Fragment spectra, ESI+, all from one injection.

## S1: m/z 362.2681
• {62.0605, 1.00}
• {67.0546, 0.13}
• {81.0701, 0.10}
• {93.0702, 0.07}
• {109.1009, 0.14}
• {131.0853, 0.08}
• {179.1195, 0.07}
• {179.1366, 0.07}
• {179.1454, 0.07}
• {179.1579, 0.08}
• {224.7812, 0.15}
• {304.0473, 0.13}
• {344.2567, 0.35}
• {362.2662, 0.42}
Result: C22H36NO3+; most likely C22H35NO3 as [M+H]+. No structure assigned. tR 858 s.
Fragment ions: 62.0605: C2H8NO+ | 67.0546: C5H7+ | 81.0701: C6H9+ | 93.0702: C7H9+ | 109.1009: C8H13+ | 131.0853: C10H11+ | 344.2567: C22H34NO2+ | 362.2662: precursor

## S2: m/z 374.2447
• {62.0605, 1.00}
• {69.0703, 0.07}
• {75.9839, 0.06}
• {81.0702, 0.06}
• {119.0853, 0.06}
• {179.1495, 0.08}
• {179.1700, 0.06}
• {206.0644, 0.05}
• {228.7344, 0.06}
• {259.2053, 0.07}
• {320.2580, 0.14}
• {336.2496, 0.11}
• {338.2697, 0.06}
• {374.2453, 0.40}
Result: Small ions: 119.0853 C9H11+, 81.0702 C6H9+. tR 849 s.

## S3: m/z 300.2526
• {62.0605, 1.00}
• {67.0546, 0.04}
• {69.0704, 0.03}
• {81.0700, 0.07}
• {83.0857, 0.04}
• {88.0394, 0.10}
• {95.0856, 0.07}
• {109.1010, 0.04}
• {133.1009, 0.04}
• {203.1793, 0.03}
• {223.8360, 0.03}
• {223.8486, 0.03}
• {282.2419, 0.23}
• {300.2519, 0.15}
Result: A weak lead: NAE 15:1;O, C17H33NO3, [M+H]+. tR 835 s.
Fragment ions: 62.0605: C2H8NO+ | 81.0700: C6H9+ | 88.0394: C3H6NO2+ | 95.0856: C7H11+ | 109.1010: C8H13+ | 133.1009: C10H13+ | 282.2419: C17H32NO2+ | 300.2519: precursor

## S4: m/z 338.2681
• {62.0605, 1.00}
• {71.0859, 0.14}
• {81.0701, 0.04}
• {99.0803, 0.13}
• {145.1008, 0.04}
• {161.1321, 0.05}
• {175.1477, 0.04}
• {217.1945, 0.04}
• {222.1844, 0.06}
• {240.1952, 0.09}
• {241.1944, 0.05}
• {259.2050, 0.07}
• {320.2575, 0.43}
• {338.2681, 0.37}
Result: Probably NAE 18:3;O, C20H35NO3, as [M+H]+. tR 836 s.
Fragment ions: 62.0605: C2H8NO+ | 71.0859: C5H11+ | 81.0701: C6H9+ | 99.0803: C6H11O+ | 145.1008: C11H13+ | 161.1321: C12H17+ | 175.1477: C13H19+ | 222.1844: C14H24NO+ | 240.1952: C14H26NO2+ | 241.1944: C18H25+ | 259.2050: C18H27O+ | 320.2575: C20H34NO2+ | 338.2681: precursor

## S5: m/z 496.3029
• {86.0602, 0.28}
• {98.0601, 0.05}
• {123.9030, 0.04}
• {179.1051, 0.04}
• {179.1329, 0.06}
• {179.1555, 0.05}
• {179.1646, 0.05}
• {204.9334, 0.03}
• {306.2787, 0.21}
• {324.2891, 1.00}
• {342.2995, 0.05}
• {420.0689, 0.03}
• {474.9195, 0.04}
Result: C23H47NO8P+; most likely C23H46NO8P as [M+H]+. No structure assigned. Class: Glycerophospholipids. tR 835 s.
Fragment ions: 86.0602: C4H8NO+ | 98.0601: C5H8NO+ | 306.2787: C20H36NO+ | 324.2891: C20H38NO2+ | 342.2995: C20H40NO3+

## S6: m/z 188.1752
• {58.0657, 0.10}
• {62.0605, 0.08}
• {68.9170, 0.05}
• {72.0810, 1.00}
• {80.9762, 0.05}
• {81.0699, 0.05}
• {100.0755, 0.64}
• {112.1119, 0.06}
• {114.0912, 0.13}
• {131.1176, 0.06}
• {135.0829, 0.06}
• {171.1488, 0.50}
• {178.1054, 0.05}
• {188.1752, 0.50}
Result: [M+H]+ of C9H21N3O; probably N8-Acetylspermidine, CC(=O)NCCCCNCCCN or a near isomer. tR 836 s.
Ranked candidates for C9H21N3O [M+H]+: N1-Acetylspermidine, CC(=O)NCCCNCCCCN: 0.30 | N8-Acetylspermidine, CC(=O)NCCCCNCCCN: 0.06 | not listed: 0.64
Fragment ions: 58.0657: C3H8N+ | 62.0605: C2H8NO+ | 72.0810: C4H10N+ | 81.0699: C6H9+ | 100.0755: C5H10NO+ | 112.1119: C7H14N+ | 114.0912: C6H12NO+ | 131.1176: C6H15N2O+ | 171.1488: C9H19N2O+ | 188.1752: precursor

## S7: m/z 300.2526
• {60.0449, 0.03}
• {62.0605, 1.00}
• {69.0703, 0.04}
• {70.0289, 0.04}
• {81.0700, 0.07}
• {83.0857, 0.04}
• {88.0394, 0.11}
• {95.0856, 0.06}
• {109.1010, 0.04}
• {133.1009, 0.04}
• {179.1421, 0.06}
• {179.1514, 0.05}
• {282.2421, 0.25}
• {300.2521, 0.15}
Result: A weak lead: NAE 15:1;O, C17H33NO3, [M+H]+. tR 838 s.
Fragment ions: 62.0605: C2H8NO+ | 69.0703: C5H9+ | 81.0700: C6H9+ | 88.0394: C3H6NO2+ | 95.0856: C7H11+ | 109.1010: C8H13+ | 282.2421: C17H32NO2+ | 300.2521: precursor

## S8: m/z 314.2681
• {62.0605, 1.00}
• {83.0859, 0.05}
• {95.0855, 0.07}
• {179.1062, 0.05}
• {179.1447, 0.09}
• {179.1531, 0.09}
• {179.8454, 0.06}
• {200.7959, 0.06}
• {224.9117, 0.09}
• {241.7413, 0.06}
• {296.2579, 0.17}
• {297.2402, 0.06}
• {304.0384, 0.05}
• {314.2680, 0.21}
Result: C18H36NO3+; most likely C18H35NO3 as [M+H]+. No structure assigned. A better scan would help confirm this. tR 855 s.
Fragment ions: 62.0605: C2H8NO+ | 83.0859: C6H11+ | 95.0855: C7H11+ | 296.2579: C18H34NO2+ | 314.2680: precursor

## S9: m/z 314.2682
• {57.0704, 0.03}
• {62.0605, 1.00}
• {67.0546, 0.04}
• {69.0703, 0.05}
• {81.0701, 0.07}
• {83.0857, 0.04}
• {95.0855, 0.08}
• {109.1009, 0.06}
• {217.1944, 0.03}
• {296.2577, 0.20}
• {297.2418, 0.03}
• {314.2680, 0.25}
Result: C18H36NO3+; most likely C18H35NO3 as [M+H]+. No structure assigned. tR 851 s.
Fragment ions: 62.0605: C2H8NO+ | 69.0703: C5H9+ | 81.0701: C6H9+ | 95.0855: C7H11+ | 109.1009: C8H13+ | 296.2577: C18H34NO2+ | 314.2680: precursor

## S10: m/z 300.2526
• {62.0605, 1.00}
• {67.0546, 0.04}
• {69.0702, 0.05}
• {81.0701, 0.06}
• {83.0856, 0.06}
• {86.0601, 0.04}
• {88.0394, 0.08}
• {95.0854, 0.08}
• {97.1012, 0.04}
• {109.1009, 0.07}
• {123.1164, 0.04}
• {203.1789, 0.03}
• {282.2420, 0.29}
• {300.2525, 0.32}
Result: A weak lead: NAE 15:1;O, C17H33NO3, [M+H]+. tR 841 s.
Fragment ions: 62.0605: C2H8NO+ | 69.0702: C5H9+ | 81.0701: C6H9+ | 83.0856: C6H11+ | 88.0394: C3H6NO2+ | 95.0854: C7H11+ | 97.1012: C7H13+ | 109.1009: C8H13+ | 282.2420: C17H32NO2+ | 300.2525: precursor

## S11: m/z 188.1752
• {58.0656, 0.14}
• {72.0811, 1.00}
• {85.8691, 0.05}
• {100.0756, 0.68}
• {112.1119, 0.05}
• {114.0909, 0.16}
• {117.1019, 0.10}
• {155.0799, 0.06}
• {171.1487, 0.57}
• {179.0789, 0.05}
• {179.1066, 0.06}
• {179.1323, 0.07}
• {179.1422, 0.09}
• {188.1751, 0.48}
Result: Tentatively N1-Acetylspermidine, CC(=O)NCCCNCCCCN (C9H21N3O, [M+H]+). tR 856 s.
Ranked candidates for C9H21N3O [M+H]+: N1-Acetylspermidine, CC(=O)NCCCNCCCCN: 0.51 | not listed: 0.49
Fragment ions: 58.0656: C3H8N+ | 72.0811: C4H10N+ | 100.0756: C5H10NO+ | 112.1119: C7H14N+ | 114.0909: C6H12NO+ | 117.1019: C5H13N2O+ | 171.1487: C9H19N2O+ | 188.1751: precursor

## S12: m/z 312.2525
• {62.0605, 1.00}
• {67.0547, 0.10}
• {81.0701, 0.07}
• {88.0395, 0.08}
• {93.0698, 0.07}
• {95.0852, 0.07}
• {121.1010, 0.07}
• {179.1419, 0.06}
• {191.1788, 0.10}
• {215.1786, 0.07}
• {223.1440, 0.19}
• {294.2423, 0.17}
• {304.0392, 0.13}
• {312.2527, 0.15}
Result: A weak lead: NAE 16:2;O, C18H33NO3, [M+H]+. tR 842 s.
Fragment ions: 62.0605: C2H8NO+ | 67.0547: C5H7+ | 81.0701: C6H9+ | 88.0395: C3H6NO2+ | 93.0698: C7H9+ | 95.0852: C7H11+ | 121.1010: C9H13+ | 179.1419: C12H19O+ | 191.1788: C14H23+ | 215.1786: C16H23+ | 294.2423: C18H32NO2+ | 312.2527: precursor

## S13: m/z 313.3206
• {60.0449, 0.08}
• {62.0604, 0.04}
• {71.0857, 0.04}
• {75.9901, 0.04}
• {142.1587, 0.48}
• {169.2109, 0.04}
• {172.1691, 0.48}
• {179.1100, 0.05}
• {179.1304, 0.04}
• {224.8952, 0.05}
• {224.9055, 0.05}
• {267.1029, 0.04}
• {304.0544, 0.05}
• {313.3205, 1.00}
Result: Ranked ion formulas (unconfirmed): C19H41N2O+ (36% of fragment height). Small ions: 172.1691 C10H22NO+, 142.1587 C9H20N+, 71.0857 C5H11+, 62.0604 C2H8NO+. tR 833 s.

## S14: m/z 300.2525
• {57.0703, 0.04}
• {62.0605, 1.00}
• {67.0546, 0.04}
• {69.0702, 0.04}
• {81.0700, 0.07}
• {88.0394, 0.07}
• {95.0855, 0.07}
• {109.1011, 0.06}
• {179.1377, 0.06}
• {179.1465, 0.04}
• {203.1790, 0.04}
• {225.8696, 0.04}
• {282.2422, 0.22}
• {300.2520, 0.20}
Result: A weak lead: NAE 15:1;O, C17H33NO3, [M+H]+. tR 847 s.
Fragment ions: 62.0605: C2H8NO+ | 67.0546: C5H7+ | 69.0702: C5H9+ | 81.0700: C6H9+ | 88.0394: C3H6NO2+ | 95.0855: C7H11+ | 109.1011: C8H13+ | 282.2422: C17H32NO2+ | 300.2520: precursor

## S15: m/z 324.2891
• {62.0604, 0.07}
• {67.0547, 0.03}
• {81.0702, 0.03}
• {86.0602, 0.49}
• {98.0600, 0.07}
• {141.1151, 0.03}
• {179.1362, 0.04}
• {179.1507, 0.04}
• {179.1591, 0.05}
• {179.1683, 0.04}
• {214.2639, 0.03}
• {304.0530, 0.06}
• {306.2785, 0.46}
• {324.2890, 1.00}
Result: The ion is C20H38NO2+. tR 834 s.
Fragment ions: 62.0604: C2H8NO+ | 67.0547: C5H7+ | 81.0702: C6H9+ | 86.0602: C4H8NO+ | 98.0600: C5H8NO+ | 306.2785: C20H36NO+ | 324.2890: precursor

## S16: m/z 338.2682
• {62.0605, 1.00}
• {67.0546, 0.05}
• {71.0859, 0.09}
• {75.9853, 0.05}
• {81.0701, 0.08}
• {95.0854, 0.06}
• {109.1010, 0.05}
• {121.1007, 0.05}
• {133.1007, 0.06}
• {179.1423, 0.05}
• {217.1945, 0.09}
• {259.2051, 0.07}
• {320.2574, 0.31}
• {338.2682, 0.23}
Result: A weak lead: NAE 18:3;O, C20H35NO3, [M+H]+. tR 840 s.
Fragment ions: 62.0605: C2H8NO+ | 67.0546: C5H7+ | 71.0859: C5H11+ | 81.0701: C6H9+ | 95.0854: C7H11+ | 109.1010: C8H13+ | 121.1007: C9H13+ | 133.1007: C10H13+ | 179.1423: C12H19O+ | 217.1945: C16H25+ | 259.2051: C18H27O+ | 320.2574: C20H34NO2+ | 338.2682: precursor

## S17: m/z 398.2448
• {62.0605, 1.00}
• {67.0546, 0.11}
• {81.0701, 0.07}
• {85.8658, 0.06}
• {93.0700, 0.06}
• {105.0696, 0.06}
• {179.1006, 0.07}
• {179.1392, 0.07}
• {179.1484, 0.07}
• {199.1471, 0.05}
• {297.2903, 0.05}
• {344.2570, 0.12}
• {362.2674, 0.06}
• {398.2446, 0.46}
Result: Small ions: 105.0696 C8H9+, 93.0700 C7H9+, 81.0701 C6H9+. tR 852 s.

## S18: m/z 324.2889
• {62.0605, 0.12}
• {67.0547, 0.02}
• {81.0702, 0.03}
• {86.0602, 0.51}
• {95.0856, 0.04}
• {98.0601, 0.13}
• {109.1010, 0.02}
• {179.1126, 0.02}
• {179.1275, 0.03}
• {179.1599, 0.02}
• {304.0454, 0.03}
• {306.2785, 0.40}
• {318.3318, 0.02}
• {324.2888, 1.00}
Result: The ion is C20H38NO2+. tR 838 s.
Fragment ions: 62.0605: C2H8NO+ | 67.0547: C5H7+ | 81.0702: C6H9+ | 86.0602: C4H8NO+ | 95.0856: C7H11+ | 98.0601: C5H8NO+ | 109.1010: C8H13+ | 306.2785: C20H36NO+ | 324.2888: precursor

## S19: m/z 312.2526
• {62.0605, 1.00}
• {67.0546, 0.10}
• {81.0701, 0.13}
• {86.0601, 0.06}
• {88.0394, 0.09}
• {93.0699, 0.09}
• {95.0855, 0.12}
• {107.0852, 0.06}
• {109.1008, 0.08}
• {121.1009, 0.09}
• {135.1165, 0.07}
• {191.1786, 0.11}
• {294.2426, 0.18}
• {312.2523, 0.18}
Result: A weak lead: NAE 16:2;O, C18H33NO3, [M+H]+. tR 837 s.
Fragment ions: 62.0605: C2H8NO+ | 67.0546: C5H7+ | 81.0701: C6H9+ | 86.0601: C4H8NO+ | 88.0394: C3H6NO2+ | 93.0699: C7H9+ | 95.0855: C7H11+ | 107.0852: C8H11+ | 109.1008: C8H13+ | 121.1009: C9H13+ | 135.1165: C10H15+ | 191.1786: C14H23+ | 294.2426: C18H32NO2+ | 312.2523: precursor

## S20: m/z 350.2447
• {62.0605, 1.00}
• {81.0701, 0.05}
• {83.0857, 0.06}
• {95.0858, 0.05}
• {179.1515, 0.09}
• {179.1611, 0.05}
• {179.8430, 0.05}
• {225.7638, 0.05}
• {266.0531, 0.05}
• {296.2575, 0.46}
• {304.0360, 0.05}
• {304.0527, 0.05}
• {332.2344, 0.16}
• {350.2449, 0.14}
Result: Precursor loses H2O to 332.2344. Small ions: 83.0857 C6H11+, 81.0701 C6H9+. tR 849 s.

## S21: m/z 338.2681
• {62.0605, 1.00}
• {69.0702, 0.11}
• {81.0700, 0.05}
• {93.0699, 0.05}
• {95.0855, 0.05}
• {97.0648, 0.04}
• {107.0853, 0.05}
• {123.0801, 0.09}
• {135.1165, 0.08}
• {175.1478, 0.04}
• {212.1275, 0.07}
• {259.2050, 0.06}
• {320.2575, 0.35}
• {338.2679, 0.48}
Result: A weak lead: NAE 18:3;O, C20H35NO3, [M+H]+. tR 859 s.
Fragment ions: 62.0605: C2H8NO+ | 69.0702: C5H9+ | 81.0700: C6H9+ | 93.0699: C7H9+ | 95.0855: C7H11+ | 107.0853: C8H11+ | 123.0801: C8H11O+ | 135.1165: C10H15+ | 175.1478: C13H19+ | 212.1275: C11H18NO3+ | 259.2050: C18H27O+ | 320.2575: C20H34NO2+ | 338.2679: precursor

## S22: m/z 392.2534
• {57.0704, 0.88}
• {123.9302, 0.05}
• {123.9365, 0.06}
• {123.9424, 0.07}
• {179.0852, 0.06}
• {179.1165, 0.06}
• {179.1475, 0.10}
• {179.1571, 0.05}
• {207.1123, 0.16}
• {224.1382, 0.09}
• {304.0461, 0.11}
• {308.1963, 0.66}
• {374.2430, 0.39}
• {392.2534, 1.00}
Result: C21H34N3O4+; most likely C21H33N3O4 as [M+H]+. No structure assigned. tR 848 s.
Ranked candidates for C21H33N3O4 [M+H]+: CC(C)(C)C(=O)Nc1cc(NC(=O)C(C)(C)C)c(O)c(NC(=O)C(C)(C)C)c1 (in silico): 0.19 | not listed: 0.81
Fragment ions: 57.0704: C4H9+ | 179.0852: C14H11+ | 207.1123: C11H15N2O2+ | 224.1382: C11H18N3O2+ | 308.1963: C16H26N3O3+ | 374.2430: C21H32N3O3+ | 392.2534: precursor

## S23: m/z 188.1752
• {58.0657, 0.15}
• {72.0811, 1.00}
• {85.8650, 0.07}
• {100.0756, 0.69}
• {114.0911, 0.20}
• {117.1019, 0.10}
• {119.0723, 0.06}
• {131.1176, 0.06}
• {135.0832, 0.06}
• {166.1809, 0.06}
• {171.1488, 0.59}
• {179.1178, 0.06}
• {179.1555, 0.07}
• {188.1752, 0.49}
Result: [M+H]+ of C9H21N3O; probably N8-Acetylspermidine, CC(=O)NCCCCNCCCN or a near isomer. Class: Carboximidic acids and derivatives. tR 839 s.
Ranked candidates for C9H21N3O [M+H]+: N1-Acetylspermidine, CC(=O)NCCCNCCCCN: 0.30 | N8-Acetylspermidine, CC(=O)NCCCCNCCCN: 0.06 | not listed: 0.64
Fragment ions: 58.0657: C3H8N+ | 72.0811: C4H10N+ | 100.0756: C5H10NO+ | 114.0911: C6H12NO+ | 117.1019: C5H13N2O+ | 131.1176: C6H15N2O+ | 171.1488: C9H19N2O+ | 188.1752: precursor

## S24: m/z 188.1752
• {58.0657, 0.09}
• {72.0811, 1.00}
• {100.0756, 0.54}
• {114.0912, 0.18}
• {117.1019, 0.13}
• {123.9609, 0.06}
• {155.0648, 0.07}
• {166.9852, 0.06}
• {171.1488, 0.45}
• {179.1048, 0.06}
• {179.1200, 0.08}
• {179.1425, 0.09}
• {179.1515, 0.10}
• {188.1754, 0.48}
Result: [M+H]+ of C9H21N3O; probably N8-Acetylspermidine, CC(=O)NCCCCNCCCN or a near isomer. tR 859 s.
Ranked candidates for C9H21N3O [M+H]+: N1-Acetylspermidine, CC(=O)NCCCNCCCCN: 0.30 | N8-Acetylspermidine, CC(=O)NCCCCNCCCN: 0.06 | not listed: 0.64
Fragment ions: 58.0657: C3H8N+ | 72.0811: C4H10N+ | 100.0756: C5H10NO+ | 114.0912: C6H12NO+ | 117.1019: C5H13N2O+ | 171.1488: C9H19N2O+ | 188.1754: precursor

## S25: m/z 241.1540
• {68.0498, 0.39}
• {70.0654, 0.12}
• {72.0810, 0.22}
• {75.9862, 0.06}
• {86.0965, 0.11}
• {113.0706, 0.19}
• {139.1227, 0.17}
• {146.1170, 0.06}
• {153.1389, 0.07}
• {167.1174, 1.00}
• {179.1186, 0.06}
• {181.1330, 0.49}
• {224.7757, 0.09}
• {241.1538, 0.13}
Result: C12H21N2O3+; most likely C12H20N2O3 as [M+H]+. No structure assigned. Class: Carboxylic acids and derivatives. tR 850 s.
Fragment ions: 68.0498: C4H6N+ | 70.0654: C4H8N+ | 72.0810: C4H10N+ | 86.0965: C5H12N+ | 113.0706: C5H9N2O+ | 139.1227: C8H15N2+ | 146.1170: C7H16NO2+ | 153.1389: C9H17N2+ | 167.1174: C9H15N2O+ | 181.1330: C10H17N2O+ | 241.1538: precursor

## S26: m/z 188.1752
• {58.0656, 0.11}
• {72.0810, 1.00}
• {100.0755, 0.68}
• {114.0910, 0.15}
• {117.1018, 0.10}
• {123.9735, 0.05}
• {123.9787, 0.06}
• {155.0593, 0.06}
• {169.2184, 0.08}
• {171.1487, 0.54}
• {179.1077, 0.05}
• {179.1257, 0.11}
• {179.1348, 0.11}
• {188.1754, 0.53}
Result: Tentatively N1-Acetylspermidine, CC(=O)NCCCNCCCCN (C9H21N3O, [M+H]+). Class: Carboximidic acids and derivatives. tR 844 s.
Ranked candidates for C9H21N3O [M+H]+: N1-Acetylspermidine, CC(=O)NCCCNCCCCN: 0.51 | not listed: 0.49
Fragment ions: 58.0656: C3H8N+ | 72.0810: C4H10N+ | 100.0755: C5H10NO+ | 114.0910: C6H12NO+ | 117.1018: C5H13N2O+ | 171.1487: C9H19N2O+ | 188.1754: precursor

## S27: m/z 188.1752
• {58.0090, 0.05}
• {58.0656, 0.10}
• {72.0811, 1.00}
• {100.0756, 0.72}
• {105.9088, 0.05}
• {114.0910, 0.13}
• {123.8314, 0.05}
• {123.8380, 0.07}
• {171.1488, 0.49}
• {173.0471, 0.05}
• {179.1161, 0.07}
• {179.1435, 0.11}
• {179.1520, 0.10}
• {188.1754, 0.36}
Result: Tentatively N1-Acetylspermidine, CC(=O)NCCCNCCCCN (C9H21N3O, [M+H]+). tR 841 s.
Ranked candidates for C9H21N3O [M+H]+: N1-Acetylspermidine, CC(=O)NCCCNCCCCN: 0.52 | not listed: 0.48
Fragment ions: 58.0656: C3H8N+ | 72.0811: C4H10N+ | 100.0756: C5H10NO+ | 114.0910: C6H12NO+ | 171.1488: C9H19N2O+ | 188.1754: precursor

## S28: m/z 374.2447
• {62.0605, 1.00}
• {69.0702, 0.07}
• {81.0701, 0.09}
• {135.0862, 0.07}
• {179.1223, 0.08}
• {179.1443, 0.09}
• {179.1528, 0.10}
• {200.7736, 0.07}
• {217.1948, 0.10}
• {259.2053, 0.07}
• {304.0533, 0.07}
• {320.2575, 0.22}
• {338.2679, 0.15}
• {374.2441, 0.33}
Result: Precursor loses HCl to 338.2679. Small ions: 81.0701 C6H9+. tR 856 s.

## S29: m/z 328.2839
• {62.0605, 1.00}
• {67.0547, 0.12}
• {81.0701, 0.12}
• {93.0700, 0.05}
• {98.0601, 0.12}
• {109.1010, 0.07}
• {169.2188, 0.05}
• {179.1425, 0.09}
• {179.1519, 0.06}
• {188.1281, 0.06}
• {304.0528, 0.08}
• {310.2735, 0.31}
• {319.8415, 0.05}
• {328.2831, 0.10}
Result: A weak lead: NAE 17:1;O, C19H37NO3, [M+H]+. tR 834 s.
Fragment ions: 62.0605: C2H8NO+ | 67.0547: C5H7+ | 81.0701: C6H9+ | 93.0700: C7H9+ | 98.0601: C5H8NO+ | 109.1010: C8H13+ | 179.1425: C12H19O+ | 188.1281: C9H18NO3+ | 310.2735: C19H36NO2+ | 328.2831: precursor

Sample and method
Sample: method: positive ionization, MS/MS, C18 HPLC-HRMS; run type: pooled QC
Study: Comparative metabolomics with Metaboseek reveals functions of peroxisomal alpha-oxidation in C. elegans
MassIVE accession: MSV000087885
